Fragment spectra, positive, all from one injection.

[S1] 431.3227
67.0536(5) C5H7+
79.0534(5) C6H7+
81.0690(6) C6H9+
84.0799(100) C5H10N+
91.0531(5) C7H7+
95.0845(4)
105.0687(5) C8H9+
130.0850(10) C6H12NO2+
147.1109(5) C6H15N2O2+
431.3199(16)
Result: Likely formula C26H42N2O3 ([M+H]+, ion C26H43N2O3+). Likely class: Carboxylic acids and derivatives. A better scan would help confirm this. Elutes at 395 s.

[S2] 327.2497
55.0539(49) C4H7+
67.0536(87) C5H7+
79.0534(48) C6H7+
81.0690(83) C6H9+
93.0689(66) C7H9+
95.0845(72) C7H11+
109.1001(55) C8H13+
121.0999(60) C9H13+
277.2133(100) C18H29O2+ (loss of CH6O2)
295.2242(73) C18H31O3+ (loss of CH4O)
Result: Ion formula probably C19H35O4+. Another ion of the same compound would help confirm this. Elutes at 407 s.

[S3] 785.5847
81.0690(13) C6H9+
93.0689(8) C7H9+
95.0845(13) C7H11+
107.0845(12) C8H11+
109.1001(9) C8H13+
121.0999(9) C9H13+
135.1155(11) C10H15+
147.1152(9) C11H15+
339.2641(13) C24H35O+
357.2745(100) C24H37O2+
Result: Ion formula C48H81O8+; adduct and structure open. A better scan would help confirm this. Elutes at 407 s.

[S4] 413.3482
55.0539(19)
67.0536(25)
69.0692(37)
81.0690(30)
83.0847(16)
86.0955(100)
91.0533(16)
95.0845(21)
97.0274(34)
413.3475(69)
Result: Formula candidates: C22H45N4O3+ (score 0.25, explains 100%). By mass alone: 86.0955 C5H12N+, 83.0847 C6H11+, 69.0692 C5H9+, 55.0539 C4H7+. Commonly read as 86.0955 (leucine or isoleucine immonium), though other structures fit. Elutes at 408 s.

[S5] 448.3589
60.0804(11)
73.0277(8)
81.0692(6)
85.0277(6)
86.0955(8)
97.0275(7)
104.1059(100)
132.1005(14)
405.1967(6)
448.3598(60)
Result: Formula candidates: C24H50NO6+ (score 0.26, explains 96%). By mass alone: 104.1059 C5H14NO+, 86.0955 C5H12N+, 73.0277 C3H5O2+, 60.0804 C3H10N+. Commonly read as 104.1059 (choline), though other structures fit. Elutes at 409 s.

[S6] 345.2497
60.0440(6) C2H6NO+
81.0689(4) C6H9+
129.0686(15) C10H9+
130.0638(100) C9H8N+
132.0793(10) C9H10N+
156.0792(56) C11H10N+
174.0895(27) C11H12NO+
191.1159(18) C11H15N2O+
327.2394(11) C21H31N2O+ (loss of H2O)
345.2498(15) C21H33N2O2+ precursor
Result: Likely formula C21H32N2O2 ([M+H]+, ion C21H33N2O2+). Likely class: Indoles and derivatives. A better scan would help confirm this. Elutes at 409 s.
Possible structures for C21H32N2O2 [M+H]+ (probability): CCCCCCCCCC(=O)NC(CO)Cc1c[nH]c2ccccc12 (in silico) 17%; none of these 83%

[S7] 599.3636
81.0692(4)
93.0688(4)
105.0688(4) C8H9+
119.0843(4)
145.0995(5) C11H13+
146.0585(100) C9H8NO+
162.0532(4) C9H8NO2+
174.0532(24) C10H8NO2+
192.0635(95)
355.2590(32)
Result: Likely formula C34H47NO7 ([M+NH4]+, ion C34H51N2O7+). Likely class: Steroids and steroid derivatives. A better scan would help confirm this. Elutes at 410 s.
Possible structures for C34H47NO7 [M+NH4]+ (probability): CC(CCC(=O)O)C1CCC2C3C(O)CC4CC(OC(=O)CC5C(=O)Nc6ccccc65)CCC4(C)C3CC(O)C12C (in silico) 12%; none of these 88%

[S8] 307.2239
67.0536(58) C5H7+
79.0534(49) C6H7+
81.0691(68) C6H9+
91.0532(49) C7H7+
93.0690(55) C7H9+
95.0846(47) C7H11+
121.0999(35) C9H13+
133.1000(39) C10H13+
275.1975(100) C18H27O2+ (loss of CH4O)
307.2235(50) C19H31O3+ precursor
Result: Ion formula probably C19H31O3+. A better scan would help confirm this. Elutes at 412 s.

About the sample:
Organism: Mus musculus
Mass spectrometer: Q Exactive
Run details: material: feces; strain: C57BL/6J; method: Q Exactive
Data set: Hyperglycemic Gut Antibiotic Resilience
